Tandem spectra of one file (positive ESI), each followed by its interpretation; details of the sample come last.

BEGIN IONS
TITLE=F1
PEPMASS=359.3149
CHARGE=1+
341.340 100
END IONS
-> Best ion formula, uncertain: C21H43O4+. Another ion of the same compound would help confirm this. Some main peaks are unassigned, so the spectrum may be mixed. RT 1828 s.

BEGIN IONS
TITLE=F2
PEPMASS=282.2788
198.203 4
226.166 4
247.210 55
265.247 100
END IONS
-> The ion is C18H36NO+. This scan alone may not settle the call. Some main peaks are unassigned, so the spectrum may be mixed. RT 1829 s.

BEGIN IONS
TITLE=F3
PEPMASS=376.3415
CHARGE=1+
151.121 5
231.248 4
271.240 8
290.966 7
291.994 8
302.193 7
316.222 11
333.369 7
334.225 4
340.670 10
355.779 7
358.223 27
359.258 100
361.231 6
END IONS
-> Best ion formula, uncertain: C21H46NO4+. This scan alone may not settle the call. RT 1831 s.

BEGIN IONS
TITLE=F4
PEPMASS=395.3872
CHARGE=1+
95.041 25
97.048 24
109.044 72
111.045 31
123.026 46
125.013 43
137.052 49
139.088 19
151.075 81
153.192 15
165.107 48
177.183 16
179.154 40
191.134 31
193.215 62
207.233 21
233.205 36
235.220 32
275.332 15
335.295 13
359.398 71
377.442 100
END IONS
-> The ion is C26H51O2+. This scan alone may not settle the call. Some main peaks are unassigned, so the spectrum may be mixed. RT 1840 s.

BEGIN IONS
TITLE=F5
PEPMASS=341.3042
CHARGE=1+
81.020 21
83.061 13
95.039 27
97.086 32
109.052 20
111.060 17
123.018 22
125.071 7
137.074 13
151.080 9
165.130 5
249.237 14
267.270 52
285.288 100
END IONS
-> Best ion formula, uncertain: C21H41O3+. This scan alone may not settle the call. RT 1843 s.

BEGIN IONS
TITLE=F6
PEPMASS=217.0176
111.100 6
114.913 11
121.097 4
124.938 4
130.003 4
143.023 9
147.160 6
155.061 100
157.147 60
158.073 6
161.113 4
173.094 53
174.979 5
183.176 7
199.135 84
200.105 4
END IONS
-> No confident match or formula. RT 1850 s.

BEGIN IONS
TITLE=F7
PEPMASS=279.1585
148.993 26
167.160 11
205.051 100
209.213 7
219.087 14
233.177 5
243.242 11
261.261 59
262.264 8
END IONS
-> The ion is C16H23O4+. This scan alone may not settle the call. Some main peaks are unassigned, so the spectrum may be mixed. RT 1856 s.

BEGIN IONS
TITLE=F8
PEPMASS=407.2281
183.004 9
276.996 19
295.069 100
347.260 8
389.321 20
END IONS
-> The ion is C20H39O4S2+. This scan alone may not settle the call. Some main peaks are unassigned, so the spectrum may be mixed. RT 1862 s.

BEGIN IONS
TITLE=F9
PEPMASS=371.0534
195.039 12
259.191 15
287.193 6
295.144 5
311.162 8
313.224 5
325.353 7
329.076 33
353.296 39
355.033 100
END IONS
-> Likely metal adduct ion. This scan alone may not settle the call. RT 1865 s.

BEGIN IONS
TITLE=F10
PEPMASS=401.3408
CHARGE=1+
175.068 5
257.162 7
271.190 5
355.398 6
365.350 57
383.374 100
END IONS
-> The ion is C27H45O2+. This scan alone may not settle the call. Some main peaks are unassigned, so the spectrum may be mixed. RT 1870 s.

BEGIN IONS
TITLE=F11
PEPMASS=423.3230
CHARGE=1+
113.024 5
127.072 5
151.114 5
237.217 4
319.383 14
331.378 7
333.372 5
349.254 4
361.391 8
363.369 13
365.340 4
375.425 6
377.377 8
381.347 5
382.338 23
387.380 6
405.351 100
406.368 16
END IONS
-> Best ion formula, uncertain: C27H44NaO2+. Another ion of the same compound would help confirm this. RT 1871 s.

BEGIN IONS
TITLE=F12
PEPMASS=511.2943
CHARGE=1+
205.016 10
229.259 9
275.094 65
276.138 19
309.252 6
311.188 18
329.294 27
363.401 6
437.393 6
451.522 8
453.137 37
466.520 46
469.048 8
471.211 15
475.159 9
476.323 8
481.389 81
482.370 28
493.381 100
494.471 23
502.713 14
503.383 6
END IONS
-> The ion is C29H45NaO4P+. Another ion of the same compound would help confirm this. RT 1875 s.

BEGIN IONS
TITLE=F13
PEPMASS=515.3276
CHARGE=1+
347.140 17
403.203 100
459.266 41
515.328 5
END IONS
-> Mass differences fit C4H8 to 459.266. Ion C31H48O4P+, likely [M+H]+ of C31H47O4P; structure open. RT 1879 s.

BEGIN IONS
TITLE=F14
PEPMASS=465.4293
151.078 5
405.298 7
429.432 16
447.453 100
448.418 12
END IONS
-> The ion is C30H57O3+. This scan alone may not settle the call. Some main peaks are unassigned, so the spectrum may be mixed. RT 1884 s.

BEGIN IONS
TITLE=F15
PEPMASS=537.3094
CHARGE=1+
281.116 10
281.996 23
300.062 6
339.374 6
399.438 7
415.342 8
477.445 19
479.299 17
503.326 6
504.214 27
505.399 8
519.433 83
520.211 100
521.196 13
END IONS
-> Best ion formula, uncertain: C31H47NaO4P+. Another ion of the same compound would help confirm this. RT 1894 s.

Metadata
Organism or sample type: Homo sapiens
MS platform: LTQ Orbitrap Velos
Preparation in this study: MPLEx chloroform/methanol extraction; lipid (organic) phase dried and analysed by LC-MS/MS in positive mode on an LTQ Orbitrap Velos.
Run details: time: 0 hours; material: Calu-3 2B4 cells; method: lipidomics, positive mode; treatment: icMERS-CoV infection
Study: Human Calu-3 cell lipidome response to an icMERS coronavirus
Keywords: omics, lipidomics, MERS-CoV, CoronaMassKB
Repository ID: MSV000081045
